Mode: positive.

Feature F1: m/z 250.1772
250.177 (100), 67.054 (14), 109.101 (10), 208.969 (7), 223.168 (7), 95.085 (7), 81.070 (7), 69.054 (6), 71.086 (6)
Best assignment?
C13H25NNaO2+; most likely C13H25NO2 as [M+Na]+. No structure assigned. Another ion of the same compound would help confirm this. RT = 4.7 min.
Fragment ions: 67.054 C5H7+; 71.086 C5H11+; 81.070 C6H9+; 95.085 C7H11+; 109.101 C8H13+; 250.177 C13H25NNaO2+ precursor

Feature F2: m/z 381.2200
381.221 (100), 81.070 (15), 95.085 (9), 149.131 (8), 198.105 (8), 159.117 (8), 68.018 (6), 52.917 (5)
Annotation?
Tentative composition C20H33N2O3S+. RT = 4.7 min.
Candidates for C20H32N2O3S [M+H]+, with the chance of each: 0.22 CC(=O)NN=C(CSCC=C(C)CCC=C(C)CCC=C(C)C)C(=O)O; 0.03 CCCCOc1noc(C(=O)NC(C)C2CC3CCCC(C3)C2)c1SC; 0.75 none of these
Fragment ions: 81.070 C6H9+; 95.085 C7H11+; 159.117 C12H15+; 381.221 C20H33N2O3S+ precursor

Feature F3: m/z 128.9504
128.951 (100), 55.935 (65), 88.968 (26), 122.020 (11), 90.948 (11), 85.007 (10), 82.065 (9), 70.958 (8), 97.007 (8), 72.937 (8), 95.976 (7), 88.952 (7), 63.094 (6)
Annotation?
Likely inorganic or metal-containing ion. RT = 4.8 min

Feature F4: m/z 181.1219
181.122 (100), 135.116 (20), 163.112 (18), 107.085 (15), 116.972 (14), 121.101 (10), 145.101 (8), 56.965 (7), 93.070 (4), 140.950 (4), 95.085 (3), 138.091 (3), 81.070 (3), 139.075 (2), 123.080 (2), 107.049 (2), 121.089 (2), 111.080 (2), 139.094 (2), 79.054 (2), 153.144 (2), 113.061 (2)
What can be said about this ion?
Likely Dihydroactinidiolide, CC1(C)CCCC2(C)OC(=O)C=C12 (C11H16O2, [M+H]+). RT = 4.4 min.
Candidates for C11H16O2 [M+H]+, with the chance of each: 0.84 Dihydroactinidiolide, CC1(C)CCCC2(C)OC(=O)C=C12; 0.16 none of these
Fragment ions: 79.054 C6H7+; 81.070 C6H9+; 93.070 C7H9+ (C4H8O2 lost); 95.085 C7H11+ (C4H6O2 lost); 107.049 C7H7O+ (C4H10O lost); 107.085 C8H11+ (C3H6O2 lost); 111.080 C7H11O+ (C4H6O lost); 121.101 C9H13+ (C2H4O2 lost); 123.080 C8H11O+ (C3H6O lost); 135.116 C10H15+ (CH2O2 lost); 139.075 C8H11O2+ (C3H6 lost); 145.101 C11H13+ (2 H2O lost); 163.112 C11H15O+ (H2O lost); 181.122 C11H17O2+ precursor

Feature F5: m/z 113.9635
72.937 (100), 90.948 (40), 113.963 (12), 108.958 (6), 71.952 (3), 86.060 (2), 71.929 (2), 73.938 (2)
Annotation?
Probably not a sample metabolite as such: iron adduct ion, FeC2H4NO+. RT = 4.6 min

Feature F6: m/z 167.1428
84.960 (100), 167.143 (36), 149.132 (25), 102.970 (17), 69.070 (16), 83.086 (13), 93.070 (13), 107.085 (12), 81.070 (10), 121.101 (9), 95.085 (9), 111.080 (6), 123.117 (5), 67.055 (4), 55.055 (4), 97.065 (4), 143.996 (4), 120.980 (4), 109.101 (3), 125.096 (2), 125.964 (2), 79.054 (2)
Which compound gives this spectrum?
Ion formula C11H19O+; adduct and structure open. RT = 4.4 min

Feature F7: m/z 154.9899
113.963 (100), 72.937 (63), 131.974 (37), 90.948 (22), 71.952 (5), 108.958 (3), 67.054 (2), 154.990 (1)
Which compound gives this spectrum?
Likely inorganic or metal-containing ion. RT = 4.5 min

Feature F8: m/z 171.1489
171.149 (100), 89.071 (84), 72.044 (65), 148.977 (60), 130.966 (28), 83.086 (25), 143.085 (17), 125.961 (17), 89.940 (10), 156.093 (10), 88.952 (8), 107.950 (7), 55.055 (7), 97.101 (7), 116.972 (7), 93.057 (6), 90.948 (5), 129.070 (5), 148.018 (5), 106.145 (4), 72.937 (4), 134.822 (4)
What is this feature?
Tentatively 3-Cyclohexyl-1,1-dimethylurea, CN(C)C(=O)NC1CCCCC1 (C9H18N2O, [M+H]+). RT = 4.7 min.
Candidates for C9H18N2O [M+H]+, with the chance of each: 0.58 3-Cyclohexyl-1,1-dimethylurea, CN(C)C(=O)NC1CCCCC1; 0.42 none of these
Fragment ions: 55.055 C4H7+; 72.044 C3H6NO+ (C6H13N lost); 83.086 C6H11+ (C3H8N2O lost); 89.071 C3H9N2O+ (C6H10 lost); 97.101 C7H13+ (C2H6N2O lost); 171.149 C9H19N2O+ precursor

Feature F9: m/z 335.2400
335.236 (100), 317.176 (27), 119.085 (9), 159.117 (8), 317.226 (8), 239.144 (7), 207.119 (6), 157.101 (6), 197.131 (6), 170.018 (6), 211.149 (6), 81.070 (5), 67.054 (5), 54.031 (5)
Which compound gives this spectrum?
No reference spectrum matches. No formula scored well. Small ions: 159.117 C12H15+, 119.085 C9H11+, 81.070 C6H9+, 67.054 C5H7+. RT = 4.9 min

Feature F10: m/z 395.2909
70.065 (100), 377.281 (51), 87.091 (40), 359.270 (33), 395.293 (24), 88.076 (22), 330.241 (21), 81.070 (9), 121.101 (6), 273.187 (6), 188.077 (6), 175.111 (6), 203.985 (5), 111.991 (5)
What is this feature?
C22H39N2O4+; most likely C22H38N2O4 as [M+H]+. No structure assigned. RT = 4.5 min.
Fragment ions: 70.065 C4H8N+; 81.070 C6H9+; 87.091 C4H11N2+; 88.076 C4H10NO+; 121.101 C9H13+; 175.111 C12H15O+; 330.241 C21H32NO2+ (CH7NO2 lost); 359.270 C22H35N2O2+ (2 H2O lost); 377.281 C22H37N2O3+ (H2O lost); 395.293 C22H39N2O4+ precursor

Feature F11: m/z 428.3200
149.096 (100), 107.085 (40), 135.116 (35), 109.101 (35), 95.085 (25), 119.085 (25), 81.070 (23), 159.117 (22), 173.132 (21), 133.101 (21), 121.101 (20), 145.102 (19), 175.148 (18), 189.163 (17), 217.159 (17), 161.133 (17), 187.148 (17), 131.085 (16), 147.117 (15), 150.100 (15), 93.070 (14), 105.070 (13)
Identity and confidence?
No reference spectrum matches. Tentative formulas, best first: C24H46NO3S+ (score 0.13, explains 92%). Small ions: 173.132 C13H17+, 161.133 C12H17+, 159.117 C12H15+, 149.096 C10H13O+, 147.117 C11H15+, 135.116 C10H15+, 133.101 C10H13+, 131.085 C10H11+, 121.101 C9H13+, 119.085 C9H11+, 109.101 C8H13+, 107.085 C8H11+, 105.070 C8H9+, 95.085 C7H11+, 93.070 C7H9+, 81.070 C6H9+. RT = 4.9 min

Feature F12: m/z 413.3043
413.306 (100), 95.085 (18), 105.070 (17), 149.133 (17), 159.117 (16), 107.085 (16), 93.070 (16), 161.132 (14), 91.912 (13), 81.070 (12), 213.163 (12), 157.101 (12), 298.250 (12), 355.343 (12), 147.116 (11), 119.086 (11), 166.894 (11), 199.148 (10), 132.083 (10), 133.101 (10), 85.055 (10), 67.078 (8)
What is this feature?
Tentative composition C27H41O3+. Class: Steroids and steroid derivatives. RT = 4.6 min.
Fragment ions: 81.070 C6H9+; 93.070 C7H9+; 95.085 C7H11+; 105.070 C8H9+; 107.085 C8H11+; 119.086 C9H11+; 133.101 C10H13+; 147.116 C11H15+; 149.133 C11H17+; 157.101 C12H13+; 159.117 C12H15+; 161.132 C12H17+; 199.148 C15H19+; 213.163 C16H21+; 413.306 C27H41O3+ precursor

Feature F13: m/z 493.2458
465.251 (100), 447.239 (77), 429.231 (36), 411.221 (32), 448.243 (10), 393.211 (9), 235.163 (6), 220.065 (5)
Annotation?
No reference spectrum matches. No formula scored well. Neutral losses: CO to 465.251, CH2O2 + H2O to 429.231. RT = 4.5 min

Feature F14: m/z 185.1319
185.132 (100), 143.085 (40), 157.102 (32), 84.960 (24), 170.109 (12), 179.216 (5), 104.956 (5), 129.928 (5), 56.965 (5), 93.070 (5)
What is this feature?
Ion formula C14H17+; adduct and structure open. A better scan would help confirm this. RT = 4.5 min.
Fragment ions: 93.070 C7H9+ (C7H8 lost); 143.085 C11H11+ (C3H6 lost); 157.102 C12H13+ (C2H4 lost); 170.109 C13H14+•; 185.132 C14H17+ precursor

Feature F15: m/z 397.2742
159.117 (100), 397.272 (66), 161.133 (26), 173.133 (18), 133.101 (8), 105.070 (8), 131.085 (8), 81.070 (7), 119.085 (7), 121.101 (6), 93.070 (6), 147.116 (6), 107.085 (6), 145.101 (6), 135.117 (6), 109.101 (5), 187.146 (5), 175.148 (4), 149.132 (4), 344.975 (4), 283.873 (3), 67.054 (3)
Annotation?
Tentative composition C26H37O3+. RT = 4.8 min.
Fragment ions: 81.070 C6H9+; 93.070 C7H9+; 105.070 C8H9+; 107.085 C8H11+; 109.101 C8H13+; 119.085 C9H11+; 121.101 C9H13+; 131.085 C10H11+; 133.101 C10H13+; 135.117 C10H15+; 145.101 C11H13+; 147.116 C11H15+; 159.117 C12H15+; 161.133 C12H17+; 173.133 C13H17+; 175.148 C13H19+; 397.272 C26H37O3+ precursor

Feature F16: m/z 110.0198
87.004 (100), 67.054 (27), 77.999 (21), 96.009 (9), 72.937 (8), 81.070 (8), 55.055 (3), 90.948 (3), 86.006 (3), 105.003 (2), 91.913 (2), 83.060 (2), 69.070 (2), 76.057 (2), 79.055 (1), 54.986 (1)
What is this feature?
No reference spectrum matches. No formula scored well. RT = 4.6 min

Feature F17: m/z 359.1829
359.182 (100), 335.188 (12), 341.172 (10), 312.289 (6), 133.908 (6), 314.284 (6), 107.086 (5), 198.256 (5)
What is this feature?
Tentative composition C19H28NaO5+. A better scan would help confirm this. RT = 4.9 min

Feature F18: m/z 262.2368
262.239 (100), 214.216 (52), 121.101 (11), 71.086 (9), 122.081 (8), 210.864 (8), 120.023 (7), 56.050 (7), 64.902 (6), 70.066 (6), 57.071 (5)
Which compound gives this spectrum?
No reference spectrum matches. Tentative formulas, best first: C14H32NO3+ (score 0.53, explains 60%). Under C14H32NO3+: assigned ions: 214.216 C13H28NO+, 122.081 C4H12NO3+, 121.101 C9H13+, 71.086 C5H11+, 57.071 C4H9+, 56.050 C3H6N+. RT = 4.4 min

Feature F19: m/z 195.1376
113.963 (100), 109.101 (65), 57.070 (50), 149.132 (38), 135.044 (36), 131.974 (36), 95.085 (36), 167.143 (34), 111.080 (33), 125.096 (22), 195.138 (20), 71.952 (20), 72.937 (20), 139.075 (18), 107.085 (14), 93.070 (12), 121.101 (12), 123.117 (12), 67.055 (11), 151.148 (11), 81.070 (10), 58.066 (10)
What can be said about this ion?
C12H19O2+; most likely C12H18O2 as [M+H]+. No structure assigned. RT = 4.8 min.
Fragment ions: 57.070 C4H9+; 67.055 C5H7+; 81.070 C6H9+; 93.070 C7H9+; 95.085 C7H11+; 107.085 C8H11+ (C4H8O2 lost); 109.101 C8H13+ (C4H6O2 lost); 111.080 C7H11O+ (C5H8O lost); 121.101 C9H13+ (C3H6O2 lost); 123.117 C9H15+ (C3H4O2 lost); 125.096 C8H13O+ (C4H6O lost); 139.075 C8H11O2+ (C4H8 lost); 149.132 C11H17+ (CH2O2 lost); 151.148 C11H19+ (CO2 lost); 167.143 C11H19O+ (CO lost); 195.138 C12H19O2+ precursor

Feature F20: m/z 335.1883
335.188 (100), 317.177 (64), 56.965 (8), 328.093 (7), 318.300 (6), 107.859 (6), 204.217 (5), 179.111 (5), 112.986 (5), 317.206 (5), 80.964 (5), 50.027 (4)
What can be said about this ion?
Tentative composition C19H28ClN2O+. A better scan would help confirm this. RT = 4.8 min.
Fragment ions: 317.177 C19H26ClN2+ (H2O lost); 335.188 C19H28ClN2O+ precursor

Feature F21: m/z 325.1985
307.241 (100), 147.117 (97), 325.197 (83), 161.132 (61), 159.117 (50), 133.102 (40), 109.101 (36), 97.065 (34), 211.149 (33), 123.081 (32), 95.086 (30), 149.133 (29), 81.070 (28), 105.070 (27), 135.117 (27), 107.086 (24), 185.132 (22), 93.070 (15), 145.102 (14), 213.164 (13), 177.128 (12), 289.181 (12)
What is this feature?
Tentative composition C18H29O5+. A better scan would help confirm this. RT = 4.5 min.
Fragment ions: 81.070 C6H9+; 93.070 C7H9+; 95.086 C7H11+; 97.065 C6H9O+; 105.070 C8H9+; 107.086 C8H11+; 109.101 C8H13+; 123.081 C8H11O+; 133.102 C10H13+; 135.117 C10H15+; 145.102 C11H13+; 147.117 C11H15+; 149.133 C11H17+; 159.117 C12H15+; 161.132 C12H17+; 177.128 C12H17O+; 211.149 C16H19+; 213.164 C16H21+; 325.197 C18H29O5+ precursor

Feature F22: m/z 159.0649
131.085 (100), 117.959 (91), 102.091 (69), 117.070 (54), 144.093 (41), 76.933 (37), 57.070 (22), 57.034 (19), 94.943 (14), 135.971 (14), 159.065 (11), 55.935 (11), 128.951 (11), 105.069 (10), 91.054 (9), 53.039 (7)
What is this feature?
Likely inorganic or metal-containing ion. A better scan would help confirm this. RT = 4.9 min

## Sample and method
Organism: Mus musculus
Mass spectrometer: Q Exactive
Time: pre sleep deprivation
Sleep: sleep deprivation
Method: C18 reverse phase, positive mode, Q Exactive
Latitude and longitude as deposited: 42.06 N, 87.67 W
Material: stool
Treatment: BBS (control)
Extract: methanol-water (1:1)
Strain: C57BL/6N
Dataset: ONR Primary - Stool
Tags: sleep, GNPS, ONR, Stool, Metabolomics
